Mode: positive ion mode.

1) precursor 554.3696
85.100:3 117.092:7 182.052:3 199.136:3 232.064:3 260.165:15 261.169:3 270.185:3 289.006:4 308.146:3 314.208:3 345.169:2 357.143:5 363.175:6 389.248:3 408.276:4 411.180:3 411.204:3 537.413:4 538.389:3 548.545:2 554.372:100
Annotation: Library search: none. Formula: undetermined. Fragments with one fitting formula: 85.100 C6H13+. tR 7.9 min.

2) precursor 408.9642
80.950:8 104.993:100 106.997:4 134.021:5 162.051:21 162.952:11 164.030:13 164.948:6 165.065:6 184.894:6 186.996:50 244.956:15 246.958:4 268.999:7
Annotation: Reads as salt cluster ion (C8H12O8ClNa6+). tR 12.8 min.

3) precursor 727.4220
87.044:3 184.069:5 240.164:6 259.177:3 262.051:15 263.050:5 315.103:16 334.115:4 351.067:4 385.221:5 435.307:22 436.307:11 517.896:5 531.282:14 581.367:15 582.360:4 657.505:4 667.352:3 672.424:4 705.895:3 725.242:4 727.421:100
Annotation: C36H64NaO13+; most likely C36H64O13 as [M+Na]+. No structure assigned. This scan alone may not settle the call. tR 7.9 min.
Peak formulas, by exact mass: 87.044 C4H7O2+ | 263.050 C11H12NaO6+ | 315.103 C12H20NaO8+ | 385.221 C20H33O7+ | 581.367 C32H53O9+ | 727.421 C36H64NaO13+ (precursor)

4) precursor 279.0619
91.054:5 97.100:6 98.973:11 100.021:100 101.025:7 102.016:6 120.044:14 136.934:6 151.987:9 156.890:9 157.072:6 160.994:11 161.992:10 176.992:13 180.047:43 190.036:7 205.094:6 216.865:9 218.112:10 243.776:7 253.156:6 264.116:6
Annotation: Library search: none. Tentative formulas, best first: C13H15N2OS2+, score 0.10. Fragments with one fitting formula: 97.100 C7H13+, 91.054 C7H7+. tR 5.1 min.

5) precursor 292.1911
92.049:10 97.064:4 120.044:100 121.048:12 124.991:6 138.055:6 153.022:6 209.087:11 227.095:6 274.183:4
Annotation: C17H26NO3+; most likely C17H25NO3 as [M+H]+. No structure assigned. This scan alone may not settle the call. tR 7.3 min.
Peak formulas, by exact mass: 92.049 C6H6N+ | 97.064 C6H9O+ | 120.044 C7H6NO+ | 138.055 C7H8NO2+
Structure candidates for C17H25NO3 [M+H]+, most likely first: 2-(decanoylamino)benzoic acid, CCCCCCCCCC(=O)Nc1ccccc1C(=O)O, p=25% | none of these, p=75%

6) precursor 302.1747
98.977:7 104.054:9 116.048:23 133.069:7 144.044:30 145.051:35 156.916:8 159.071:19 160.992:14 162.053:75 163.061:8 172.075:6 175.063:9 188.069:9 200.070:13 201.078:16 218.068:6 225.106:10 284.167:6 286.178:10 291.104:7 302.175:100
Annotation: C18H24NO3+; most likely C18H23NO3 as [M+H]+. No structure assigned. tR 6.1 min.
Peak formulas, by exact mass: 116.048 C8H6N+ | 144.044 C9H6NO+ | 145.051 C9H7NO+• | 162.053 C9H8NO2+ | 163.061 C9H9NO2+• | 172.075 C11H10NO+ | 188.069 C11H10NO2+ | 200.070 C12H10NO2+ | 201.078 C12H11NO2+• | 302.175 C18H24NO3+ (precursor)

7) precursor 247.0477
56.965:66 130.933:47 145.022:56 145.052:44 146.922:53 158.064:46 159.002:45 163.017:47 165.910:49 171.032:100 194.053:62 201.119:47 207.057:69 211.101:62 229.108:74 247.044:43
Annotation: Ion formula C13H8N2NaO2+; adduct and structure open. Another ion of the same compound would help confirm this. Much of the strong signal is not assigned to this ion. tR 4.5 min.

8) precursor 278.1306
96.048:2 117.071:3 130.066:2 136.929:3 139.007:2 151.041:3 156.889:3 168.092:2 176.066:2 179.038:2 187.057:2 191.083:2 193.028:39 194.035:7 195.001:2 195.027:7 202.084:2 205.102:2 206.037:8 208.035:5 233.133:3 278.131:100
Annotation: Tentative composition C16H21ClNO+. tR 6.0 min.
Peak formulas, by exact mass: 193.028 C10H8ClNO+• | 194.035 C10H9ClNO+ loss of C6H12 | 206.037 C11H9ClNO+ loss of C5H12 | 278.131 C16H21ClNO+ (precursor)

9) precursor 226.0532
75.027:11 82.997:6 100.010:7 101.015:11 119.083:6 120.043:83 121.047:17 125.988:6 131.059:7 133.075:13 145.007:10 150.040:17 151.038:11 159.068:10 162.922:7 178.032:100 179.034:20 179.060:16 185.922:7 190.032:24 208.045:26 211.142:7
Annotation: C10H12NO3S+; most likely C10H11NO3S as [M+H]+. No structure assigned. tR 3.8 min.
Peak formulas, by exact mass: 120.043 C7H6NO+ | 151.038 C8H7O3+ loss of C2H5NS | 178.032 C9H8NOS+ loss of CH4O2 | 190.032 C10H8NOS+ loss of 2 H2O

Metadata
Organism: Pseudomonas aeruginosa
MS platform: impact
Sample: time: 72 h; medium: SCFM1 artificial sputum medium; setting: static 24-well plate, 37 C; strain: PAO1; porcine gastric mucin: none
Project: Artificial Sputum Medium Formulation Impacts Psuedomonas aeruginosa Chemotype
